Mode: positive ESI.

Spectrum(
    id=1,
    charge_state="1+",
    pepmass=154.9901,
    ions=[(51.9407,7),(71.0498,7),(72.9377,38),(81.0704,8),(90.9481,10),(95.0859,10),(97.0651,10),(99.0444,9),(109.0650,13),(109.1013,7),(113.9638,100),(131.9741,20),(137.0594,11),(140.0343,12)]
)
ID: Reads as iron adduct ion (FeC4H7N2O+). Elutes at 1.7 min.

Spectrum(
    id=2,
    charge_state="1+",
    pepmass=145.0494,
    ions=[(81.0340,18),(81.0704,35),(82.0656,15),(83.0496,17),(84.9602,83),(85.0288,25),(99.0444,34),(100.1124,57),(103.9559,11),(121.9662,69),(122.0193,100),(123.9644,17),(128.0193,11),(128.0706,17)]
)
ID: The ion is C6H9O4+. Some main peaks are unassigned, so the spectrum may be mixed. Elutes at 1.7 min.

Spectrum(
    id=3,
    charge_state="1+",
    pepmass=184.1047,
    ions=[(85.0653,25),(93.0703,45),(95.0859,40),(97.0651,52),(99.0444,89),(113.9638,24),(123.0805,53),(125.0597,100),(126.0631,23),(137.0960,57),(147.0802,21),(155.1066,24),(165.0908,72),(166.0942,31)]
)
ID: Likely formula C10H14O3 ([M+H]+, ion C10H15O3+). What was isolated is the M+1 isotope of that ion. Elutes at 1.7 min.

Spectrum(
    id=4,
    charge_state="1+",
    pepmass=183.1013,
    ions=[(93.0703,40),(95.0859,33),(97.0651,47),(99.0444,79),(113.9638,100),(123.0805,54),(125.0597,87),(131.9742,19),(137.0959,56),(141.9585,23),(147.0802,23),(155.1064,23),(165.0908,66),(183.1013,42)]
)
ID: Likely formula C10H14O3 ([M+H]+, ion C10H15O3+). Elutes at 1.8 min.
Peaks:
  93.0703 C7H9+
  95.0859 C7H11+
  97.0651 C6H9O+
  99.0444 C5H7O2+
  123.0805 C8H11O+
  125.0597 C7H9O2+
  137.0959 C9H13O+
  147.0802 C10H11O+
  155.1064 C9H15O2+
  165.0908 C10H13O2+
  183.1013 precursor

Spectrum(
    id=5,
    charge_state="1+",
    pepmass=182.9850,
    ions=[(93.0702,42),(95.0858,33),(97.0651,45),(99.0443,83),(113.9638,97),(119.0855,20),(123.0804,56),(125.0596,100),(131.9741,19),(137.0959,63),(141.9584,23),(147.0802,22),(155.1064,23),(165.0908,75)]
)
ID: Reads as iron adduct ion (FeC5H7N2O2+). Elutes at 1.8 min.

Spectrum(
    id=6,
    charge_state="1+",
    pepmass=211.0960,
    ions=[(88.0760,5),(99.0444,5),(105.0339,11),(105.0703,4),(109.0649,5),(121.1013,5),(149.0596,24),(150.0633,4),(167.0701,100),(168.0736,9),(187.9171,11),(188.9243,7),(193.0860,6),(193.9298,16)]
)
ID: Best ion formula, uncertain: C11H15O4+. Elutes at 1.8 min.
Peaks:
  99.0444 C5H7O2+
  105.0339 C7H5O+
  105.0703 C8H9+
  109.0649 C7H9O+
  121.1013 C9H13+
  149.0596 C9H9O2+
  167.0701 C9H11O3+
  193.0860 C11H13O3+

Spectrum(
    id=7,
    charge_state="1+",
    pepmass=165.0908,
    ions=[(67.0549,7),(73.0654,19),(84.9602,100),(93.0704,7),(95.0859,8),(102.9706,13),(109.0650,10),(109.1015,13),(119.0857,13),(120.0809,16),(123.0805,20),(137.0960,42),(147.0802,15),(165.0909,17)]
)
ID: Losses from the precursor: H2O to 147.0802, CO to 137.0960, C2H2O to 123.0805, CH2O2 to 119.0857. Fragments with one fitting formula: 147.0802 C10H11O+, 137.0960 C9H13O+, 123.0805 C8H11O+, 120.0809 C8H10N+, 119.0857 C9H11+, 109.1015 C8H13+, 109.0650 C7H9O+, 95.0859 C7H11+, 93.0704 C7H9+. No formula scored well. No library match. Elutes at 1.8 min.

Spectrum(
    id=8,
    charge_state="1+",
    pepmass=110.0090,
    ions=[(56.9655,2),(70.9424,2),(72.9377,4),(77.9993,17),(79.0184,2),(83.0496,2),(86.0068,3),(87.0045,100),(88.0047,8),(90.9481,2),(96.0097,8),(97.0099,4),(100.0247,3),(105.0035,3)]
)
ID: Reads as magnesium adduct ion (MgC3H4NO2+). Elutes at 1.8 min.

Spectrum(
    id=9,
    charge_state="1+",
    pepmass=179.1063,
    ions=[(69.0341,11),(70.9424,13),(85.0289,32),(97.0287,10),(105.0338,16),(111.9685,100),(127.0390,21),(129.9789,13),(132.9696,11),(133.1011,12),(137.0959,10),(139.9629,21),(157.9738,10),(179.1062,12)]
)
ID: Best ion formula, uncertain: C11H15O2+. Some main peaks are unassigned, so the spectrum may be mixed. Elutes at 1.8 min.

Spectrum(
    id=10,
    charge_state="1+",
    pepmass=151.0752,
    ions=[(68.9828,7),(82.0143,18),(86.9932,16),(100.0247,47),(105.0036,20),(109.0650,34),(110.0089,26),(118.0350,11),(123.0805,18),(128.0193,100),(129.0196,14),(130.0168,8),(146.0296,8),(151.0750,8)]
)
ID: The ion is C9H11O2+. Some main peaks are unassigned, so the spectrum may be mixed. Elutes at 1.9 min.

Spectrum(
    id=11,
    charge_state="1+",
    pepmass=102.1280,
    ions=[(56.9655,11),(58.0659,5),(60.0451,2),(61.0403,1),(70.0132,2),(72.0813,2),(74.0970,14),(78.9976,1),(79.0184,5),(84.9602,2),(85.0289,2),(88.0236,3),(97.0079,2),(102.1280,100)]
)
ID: [M+H]+ of C6H15N; best candidate, uncertain: Triethylamine, CCN(CC)CC. Elutes at 1.9 min.

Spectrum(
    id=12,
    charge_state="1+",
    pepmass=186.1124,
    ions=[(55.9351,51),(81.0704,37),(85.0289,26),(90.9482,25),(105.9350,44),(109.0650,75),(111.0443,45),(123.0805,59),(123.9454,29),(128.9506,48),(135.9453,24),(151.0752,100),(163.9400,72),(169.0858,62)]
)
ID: Likely formula C9H12O3 ([M+NH4]+, ion C9H16NO3+). Elutes at 1.9 min.
Peaks:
  81.0704 C6H9+
  85.0289 C4H5O2+
  109.0650 C7H9O+
  111.0443 C6H7O2+
  123.0805 C8H11O+
  151.0752 C9H11O2+
  169.0858 C9H13O3+

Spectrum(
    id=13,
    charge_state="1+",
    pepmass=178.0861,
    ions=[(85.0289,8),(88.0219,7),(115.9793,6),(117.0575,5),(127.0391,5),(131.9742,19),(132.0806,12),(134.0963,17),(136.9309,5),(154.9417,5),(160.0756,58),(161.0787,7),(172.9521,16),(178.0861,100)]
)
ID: Best ion formula, uncertain: C10H12NO2+. Elutes at 1.9 min.
Peaks:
  85.0289 C4H5O2+
  132.0806 C9H10N+
  134.0963 C9H12N+
  160.0756 C10H10NO+
  178.0861 precursor

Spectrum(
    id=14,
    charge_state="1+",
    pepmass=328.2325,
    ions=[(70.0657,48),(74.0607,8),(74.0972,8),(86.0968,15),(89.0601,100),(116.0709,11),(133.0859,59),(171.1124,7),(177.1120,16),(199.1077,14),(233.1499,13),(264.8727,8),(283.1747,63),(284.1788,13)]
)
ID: Best ion formula, uncertain: C14H34NO7+. Elutes at 1.9 min.
Peaks:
  89.0601 C4H9O2+
  133.0859 C6H13O3+
  177.1120 C8H17O4+
  283.1747 C12H27O7+

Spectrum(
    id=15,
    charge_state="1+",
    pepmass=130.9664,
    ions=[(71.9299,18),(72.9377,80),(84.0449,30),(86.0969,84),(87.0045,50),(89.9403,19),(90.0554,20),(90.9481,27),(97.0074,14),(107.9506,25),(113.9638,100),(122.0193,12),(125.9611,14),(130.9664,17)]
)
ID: Reads as iron adduct ion (FeC2H5NO2+). Elutes at 1.9 min.

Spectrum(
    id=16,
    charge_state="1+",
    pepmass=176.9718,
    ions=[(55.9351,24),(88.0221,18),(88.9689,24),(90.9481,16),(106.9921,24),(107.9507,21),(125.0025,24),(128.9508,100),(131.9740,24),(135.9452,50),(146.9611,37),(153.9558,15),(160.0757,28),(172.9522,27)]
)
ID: Likely inorganic or metal-containing ion. Elutes at 1.9 min.

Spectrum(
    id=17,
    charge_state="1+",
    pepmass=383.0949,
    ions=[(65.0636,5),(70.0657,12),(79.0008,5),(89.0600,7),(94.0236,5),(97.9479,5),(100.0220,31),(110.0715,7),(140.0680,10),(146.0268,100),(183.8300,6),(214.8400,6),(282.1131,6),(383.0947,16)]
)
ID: Fragments with one fitting formula: 110.0715 C5H8N3+, 89.0600 C4H9O2+, 70.0657 C4H8N+. Tentative formulas, best first: C14H19N6O3S2+ 0.18. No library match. Elutes at 1.9 min.

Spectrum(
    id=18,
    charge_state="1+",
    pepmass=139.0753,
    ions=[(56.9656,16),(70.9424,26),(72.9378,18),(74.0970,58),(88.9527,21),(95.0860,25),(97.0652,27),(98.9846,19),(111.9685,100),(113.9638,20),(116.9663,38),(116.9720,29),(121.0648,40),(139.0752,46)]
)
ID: The ion is C8H11O2+. A better scan would help confirm this. Some main peaks are unassigned, so the spectrum may be mixed. Elutes at 2.0 min.

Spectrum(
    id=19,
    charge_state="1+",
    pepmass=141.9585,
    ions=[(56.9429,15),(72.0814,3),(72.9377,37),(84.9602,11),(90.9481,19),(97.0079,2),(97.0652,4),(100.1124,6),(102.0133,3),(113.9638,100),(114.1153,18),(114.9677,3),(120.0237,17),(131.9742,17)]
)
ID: Likely inorganic or metal-containing ion. Elutes at 2.0 min.

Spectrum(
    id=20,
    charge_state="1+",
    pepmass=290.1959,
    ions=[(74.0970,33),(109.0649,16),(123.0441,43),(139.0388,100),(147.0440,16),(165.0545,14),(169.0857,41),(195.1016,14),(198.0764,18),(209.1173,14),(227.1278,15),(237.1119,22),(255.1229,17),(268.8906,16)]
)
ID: Best ion formula, uncertain: C14H28NO5+. Elutes at 2.0 min.
Peaks:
  74.0970 C4H12N+
  109.0649 C7H9O+
  123.0441 C7H7O2+
  139.0388 C7H7O3+
  147.0440 C9H7O2+
  195.1016 C11H15O3+
  209.1173 C12H17O3+
  227.1278 C12H19O4+

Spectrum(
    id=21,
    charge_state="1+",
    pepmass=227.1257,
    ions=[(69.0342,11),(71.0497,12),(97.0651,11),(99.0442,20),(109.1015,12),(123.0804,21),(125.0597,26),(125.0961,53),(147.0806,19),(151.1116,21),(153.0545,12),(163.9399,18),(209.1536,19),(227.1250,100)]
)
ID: Best ion formula, uncertain: C10H20NaO4+. This spectrum alone may not be enough to confirm it. Elutes at 2.0 min.
Peaks:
  69.0342 C4H5O+
  71.0497 C4H7O+
  97.0651 C6H9O+
  99.0442 C5H7O2+
  109.1015 C8H13+
  123.0804 C8H11O+
  125.0597 C7H9O2+
  125.0961 C8H13O+
  151.1116 C10H15O+
  227.1250 precursor

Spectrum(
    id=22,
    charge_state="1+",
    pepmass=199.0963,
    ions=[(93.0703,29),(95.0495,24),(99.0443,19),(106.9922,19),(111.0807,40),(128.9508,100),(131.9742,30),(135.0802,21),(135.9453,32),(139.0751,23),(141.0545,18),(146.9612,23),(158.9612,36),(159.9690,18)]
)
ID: Best ion formula, uncertain: C10H15O4+. Some main peaks are unassigned, so the spectrum may be mixed. Elutes at 2.0 min.

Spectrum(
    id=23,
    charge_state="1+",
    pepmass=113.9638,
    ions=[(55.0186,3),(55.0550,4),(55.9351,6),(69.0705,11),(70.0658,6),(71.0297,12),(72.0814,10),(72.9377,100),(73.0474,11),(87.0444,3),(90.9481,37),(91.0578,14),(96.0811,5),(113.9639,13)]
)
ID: Reads as iron adduct ion (FeC2H4NO+). Elutes at 2.0 min.

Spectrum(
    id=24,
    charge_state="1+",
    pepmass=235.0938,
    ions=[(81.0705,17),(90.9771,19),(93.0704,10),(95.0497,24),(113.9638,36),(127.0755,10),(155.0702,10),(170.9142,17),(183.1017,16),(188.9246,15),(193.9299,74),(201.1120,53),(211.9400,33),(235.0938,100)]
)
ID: Fragments with one fitting formula: 155.0702 C8H11O3+, 127.0755 C7H11O2+, 95.0497 C6H7O+, 93.0704 C7H9+. No formula scored well. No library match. Elutes at 2.0 min.

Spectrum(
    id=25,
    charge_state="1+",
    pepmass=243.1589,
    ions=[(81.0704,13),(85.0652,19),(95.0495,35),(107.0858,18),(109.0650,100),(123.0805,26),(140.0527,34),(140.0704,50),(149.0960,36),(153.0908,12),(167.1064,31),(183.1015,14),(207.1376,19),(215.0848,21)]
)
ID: Likely formula C13H22O4 ([M+H]+, ion C13H23O4+). Elutes at 2.0 min.
Peaks:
  81.0704 C6H9+
  85.0652 C5H9O+
  95.0495 C6H7O+
  107.0858 C8H11+
  109.0650 C7H9O+
  123.0805 C8H11O+
  149.0960 C10H13O+
  153.0908 C9H13O2+
  167.1064 C10H15O2+
  183.1015 C10H15O3+
  207.1376 C13H19O2+

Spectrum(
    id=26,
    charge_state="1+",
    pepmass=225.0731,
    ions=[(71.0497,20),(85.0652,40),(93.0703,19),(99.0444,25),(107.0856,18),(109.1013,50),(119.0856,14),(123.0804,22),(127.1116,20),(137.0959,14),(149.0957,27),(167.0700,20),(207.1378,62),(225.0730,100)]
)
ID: Likely formula C9H14O5 ([M+Na]+, ion C9H14NaO5+). Elutes at 2.1 min.
Peaks:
  71.0497 C4H7O+
  85.0652 C5H9O+
  93.0703 C7H9+
  99.0444 C5H7O2+
  107.0856 C8H11+
  123.0804 C8H11O+
  167.0700 C9H11O3+
  225.0730 precursor

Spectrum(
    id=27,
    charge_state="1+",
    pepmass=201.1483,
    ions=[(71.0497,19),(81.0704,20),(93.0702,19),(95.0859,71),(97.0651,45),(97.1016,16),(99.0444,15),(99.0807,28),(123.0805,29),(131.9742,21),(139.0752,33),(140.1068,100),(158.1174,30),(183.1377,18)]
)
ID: Likely formula C11H20O3 ([M+H]+, ion C11H21O3+). Elutes at 2.1 min.
Peaks:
  71.0497 C4H7O+
  81.0704 C6H9+
  93.0702 C7H9+
  95.0859 C7H11+
  97.0651 C6H9O+
  97.1016 C7H13+
  99.0444 C5H7O2+
  99.0807 C6H11O+
  123.0805 C8H11O+
  139.0752 C8H11O2+
  183.1377 C11H19O2+

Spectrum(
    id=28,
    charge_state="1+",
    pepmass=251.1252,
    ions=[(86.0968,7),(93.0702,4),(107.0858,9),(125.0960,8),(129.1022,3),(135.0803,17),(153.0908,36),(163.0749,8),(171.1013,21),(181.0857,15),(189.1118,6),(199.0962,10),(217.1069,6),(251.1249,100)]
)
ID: Fragments with one fitting formula: 129.1022 C6H13N2O+, 125.0960 C8H13O+, 107.0858 C8H11+, 93.0702 C7H9+, 86.0968 C5H12N+. No formula scored well. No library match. Elutes at 2.1 min.

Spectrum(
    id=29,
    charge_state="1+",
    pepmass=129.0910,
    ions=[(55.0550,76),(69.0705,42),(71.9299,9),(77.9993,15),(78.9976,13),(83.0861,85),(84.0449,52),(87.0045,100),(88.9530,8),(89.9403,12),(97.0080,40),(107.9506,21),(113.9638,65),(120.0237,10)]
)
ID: Likely formula C7H12O2 ([M+H]+, ion C7H13O2+). Some main peaks are unassigned, so the spectrum may be mixed. Elutes at 2.1 min.

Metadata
Sample origin: Homo sapiens
Instrument: Q Exactive
Study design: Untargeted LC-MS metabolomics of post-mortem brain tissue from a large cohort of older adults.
This injection: material: brain tissue
Study: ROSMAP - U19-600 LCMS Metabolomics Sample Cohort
Tags: brain
